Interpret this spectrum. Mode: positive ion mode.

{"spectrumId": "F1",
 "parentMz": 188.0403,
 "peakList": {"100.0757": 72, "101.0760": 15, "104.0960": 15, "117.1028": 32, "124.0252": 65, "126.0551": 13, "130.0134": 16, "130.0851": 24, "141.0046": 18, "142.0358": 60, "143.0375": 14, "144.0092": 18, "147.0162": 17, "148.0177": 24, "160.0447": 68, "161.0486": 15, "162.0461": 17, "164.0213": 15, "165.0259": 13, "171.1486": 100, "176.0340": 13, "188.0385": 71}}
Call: Neutral losses: CO to 160.0447. Eluted at 0.3 min.

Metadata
Organism: Mus musculus
Mass spectrometer: maXis
Preparation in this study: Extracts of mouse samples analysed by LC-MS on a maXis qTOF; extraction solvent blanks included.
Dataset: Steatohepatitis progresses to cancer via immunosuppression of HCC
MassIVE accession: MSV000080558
